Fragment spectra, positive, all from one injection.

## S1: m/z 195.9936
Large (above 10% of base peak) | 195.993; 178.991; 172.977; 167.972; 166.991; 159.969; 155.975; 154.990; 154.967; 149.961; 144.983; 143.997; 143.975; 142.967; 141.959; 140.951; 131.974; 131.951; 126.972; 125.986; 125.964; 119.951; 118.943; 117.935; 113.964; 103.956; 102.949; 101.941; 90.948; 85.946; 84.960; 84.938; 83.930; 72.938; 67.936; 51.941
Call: Likely inorganic or metal-containing ion. Confidence 0.80. Retention time: 12.2 min.

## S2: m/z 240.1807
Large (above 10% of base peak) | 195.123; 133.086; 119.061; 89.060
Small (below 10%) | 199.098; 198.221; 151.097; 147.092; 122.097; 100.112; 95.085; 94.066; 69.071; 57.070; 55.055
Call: [M+NH4]+ of C10H22O5; a weak lead is 3,6,9,12-Tetraoxatetradecan-1-ol, CCOCCOCCOCCOCCO or something close to it. Class: Organooxygen compounds. Confidence 0.51. Retention time: 12.0 min.
Peak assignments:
  55.055 = C4H7+
  57.070 = C4H9+
  69.071 = C5H9+
  89.060 = C4H9O2+
  95.085 = C7H11+
  151.097 = C6H15O4+ (loss of C4H11NO)
  195.123 = C8H19O5+ (loss of C2H7N)
Structure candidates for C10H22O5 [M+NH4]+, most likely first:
  0.35 3,6,9,12-Tetraoxatetradecan-1-ol, CCOCCOCCOCCOCCO
  0.65 other

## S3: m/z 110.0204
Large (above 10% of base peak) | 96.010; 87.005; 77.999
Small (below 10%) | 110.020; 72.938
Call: Likely magnesium adduct ion: MgC2H4N3O+. A better scan would help confirm this. Confidence 0.90. Retention time: 12.2 min.

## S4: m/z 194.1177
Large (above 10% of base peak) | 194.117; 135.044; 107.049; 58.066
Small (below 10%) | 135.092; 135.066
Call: [M]+ of C11H16NO2; a weak lead is (4-carboxyphenyl)methyl-trimethylazanium, C[N+](C)(C)Cc1ccc(C(=O)O)cc1 or something close to it. Confidence 0.52. Retention time: 12.1 min.
Peak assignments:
  58.066 = C3H8N+
  107.049 = C7H7O+ (loss of C4H9NO)
  135.044 = C8H7O2+ (loss of C3H9N)
  194.117 = precursor
Structure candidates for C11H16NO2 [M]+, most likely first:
  0.34 (4-carboxyphenyl)methyl-trimethylazanium, C[N+](C)(C)Cc1ccc(C(=O)O)cc1
  0.06 (3-carboxyphenyl)methyl-trimethylazanium, C[N+](C)(C)Cc1cccc(C(=O)O)c1
  0.60 other

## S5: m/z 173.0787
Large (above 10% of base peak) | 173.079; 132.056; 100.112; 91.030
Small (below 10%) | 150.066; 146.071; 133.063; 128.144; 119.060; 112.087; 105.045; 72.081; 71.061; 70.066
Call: By mass alone: 119.060 C7H7N2+, 112.087 C5H10N3+, 105.045 C6H5N2+, 91.030 C5H3N2+. Retention time: 12.0 min.

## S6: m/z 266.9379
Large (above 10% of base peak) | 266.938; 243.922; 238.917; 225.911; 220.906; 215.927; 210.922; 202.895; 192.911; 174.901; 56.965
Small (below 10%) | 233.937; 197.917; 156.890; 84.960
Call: Likely inorganic or metal-containing ion. Confidence 0.80. Retention time: 12.2 min.

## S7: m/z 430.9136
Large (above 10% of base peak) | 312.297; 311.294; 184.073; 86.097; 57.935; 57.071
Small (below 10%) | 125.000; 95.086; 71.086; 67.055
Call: Likely salt cluster ion: C6H6O12Na7+. A better scan would help confirm this. Confidence 0.83. Retention time: 12.1 min.

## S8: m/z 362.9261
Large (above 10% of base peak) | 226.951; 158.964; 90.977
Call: Likely inorganic or metal-containing ion. Confidence 0.80. Retention time: 12.1 min.

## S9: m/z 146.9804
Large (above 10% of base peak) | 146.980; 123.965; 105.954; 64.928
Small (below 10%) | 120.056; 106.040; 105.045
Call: Likely magnesium adduct ion: MgC2H4N2O2Cl+. Confidence 0.69. Retention time: 12.0 min.

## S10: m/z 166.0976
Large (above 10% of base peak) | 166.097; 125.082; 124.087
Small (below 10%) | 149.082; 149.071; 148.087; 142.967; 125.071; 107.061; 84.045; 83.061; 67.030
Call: Ion C8H12N3O+, likely [M+H]+ of C8H11N3O; structure open. Confidence 0.88. Retention time: 12.0 min.
Peak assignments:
  67.030 = C3H3N2+ (loss of C5H9NO)
  83.061 = C4H7N2+ (loss of C4H5NO)
  84.045 = C4H6NO+ (loss of C4H6N2)
  107.061 = C6H7N2+ (loss of C2H5NO)
  124.087 = C6H10N3+ (loss of C2H2O)
  125.071 = C6H9N2O+ (loss of C2H3N)
  148.087 = C8H10N3+ (loss of H2O)
  149.071 = C8H9N2O+ (loss of NH3)
  166.097 = precursor
Structure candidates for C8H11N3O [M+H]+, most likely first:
  0.09 N-(2,5-dimethylpyrimidin-4-yl)acetamide, CC(=O)Nc1nc(C)ncc1C (in silico)
  0.04 CC(=O)Nc1cnc(C)nc1C (in silico)
  0.04 CC(=O)Nc1nc(C)cnc1C (in silico)
  0.83 other

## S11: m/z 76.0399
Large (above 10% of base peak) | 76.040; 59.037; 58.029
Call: Ion formula probably C2H6NO2+. Confidence 0.67. Retention time: 12.0 min.
Peak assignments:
  58.029 = C2H4NO+ (loss of H2O)
  76.040 = precursor
Structure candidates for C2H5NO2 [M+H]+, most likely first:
  0.11 N,N-dihydroxyethenamine, C=CN(O)O
  0.08 Glycine, NCC(=O)O
  0.06 Nitroethane, CC[N+](=O)[O-]
  0.05 2-hydroxyacetamide, NC(=O)CO
  0.04 Acetohydroxamic acid, CC(=O)NO
  0.66 other

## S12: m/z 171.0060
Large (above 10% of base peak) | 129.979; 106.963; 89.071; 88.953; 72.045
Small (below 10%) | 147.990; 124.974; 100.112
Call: Unknown. Retention time: 12.2 min.

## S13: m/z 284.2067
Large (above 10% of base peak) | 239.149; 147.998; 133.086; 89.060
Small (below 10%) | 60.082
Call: Ion C12H30NO6+, likely [M+NH4]+ of C12H26O6; structure open. Class: Organooxygen compounds. Confidence 0.89. Retention time: 12.0 min.
Peak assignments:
  89.060 = C4H9O2+
  133.086 = C6H13O3+
  239.149 = C10H23O6+ (loss of C2H7N)
Structure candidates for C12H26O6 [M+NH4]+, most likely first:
  0.32 3,6,9,12,15-Pentaoxaheptadecan-1-ol, CCOCCOCCOCCOCCOCCO
  0.68 other

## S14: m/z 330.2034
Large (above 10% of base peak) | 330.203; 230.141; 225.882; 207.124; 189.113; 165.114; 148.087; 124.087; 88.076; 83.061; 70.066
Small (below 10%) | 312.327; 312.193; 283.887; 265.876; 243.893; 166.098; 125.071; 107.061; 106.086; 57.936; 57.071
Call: By mass alone: 124.087 C6H10N3+, 107.061 C6H7N2+, 106.086 C4H12NO2+, 88.076 C4H10NO+, 83.061 C4H7N2+, 70.066 C4H8N+, 57.071 C4H9+. Tentative formulas, best first: C16H24N7O+ (score 0.49, explains 77%). Retention time: 12.1 min.

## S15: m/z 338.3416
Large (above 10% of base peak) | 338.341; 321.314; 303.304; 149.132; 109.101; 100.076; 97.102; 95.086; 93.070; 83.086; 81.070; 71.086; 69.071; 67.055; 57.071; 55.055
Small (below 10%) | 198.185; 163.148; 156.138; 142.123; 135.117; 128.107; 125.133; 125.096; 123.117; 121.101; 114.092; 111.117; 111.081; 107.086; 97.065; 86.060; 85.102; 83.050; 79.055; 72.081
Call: Ion C22H44NO+, likely [M+H]+ of C22H43NO; structure open. Class: Fatty Acyls. Confidence 0.92. Retention time: 12.0 min.
Peak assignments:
  55.055 = C4H7+
  57.071 = C4H9+
  67.055 = C5H7+
  69.071 = C5H9+
  71.086 = C5H11+
  72.081 = C4H10N+
  79.055 = C6H7+
  81.070 = C6H9+
  83.050 = C5H7O+
  83.086 = C6H11+
  85.102 = C6H13+
  86.060 = C4H8NO+
  93.070 = C7H9+
  95.086 = C7H11+
  97.065 = C6H9O+
  97.102 = C7H13+
  100.076 = C5H10NO+
  107.086 = C8H11+
  109.101 = C8H13+
  111.081 = C7H11O+
  111.117 = C8H15+
  114.092 = C6H12NO+
  121.101 = C9H13+
  123.117 = C9H15+
  125.096 = C8H13O+
  125.133 = C9H17+
  128.107 = C7H14NO+
  135.117 = C10H15+
  142.123 = C8H16NO+
  149.132 = C11H17+
  156.138 = C9H18NO+
  163.148 = C12H19+
  303.304 = C22H39+ (loss of H2O + NH3)
  338.341 = precursor

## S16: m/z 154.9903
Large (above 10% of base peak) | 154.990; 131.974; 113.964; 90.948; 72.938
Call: Likely inorganic or metal-containing ion. Confidence 0.80. Retention time: 12.2 min.

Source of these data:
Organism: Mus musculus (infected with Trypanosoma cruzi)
Instrument: Q Exactive
Method: polar C18, positive mode, Q Exactive
Material: blood plasma
Run type: standard
Extract: methanol (100%)
Study: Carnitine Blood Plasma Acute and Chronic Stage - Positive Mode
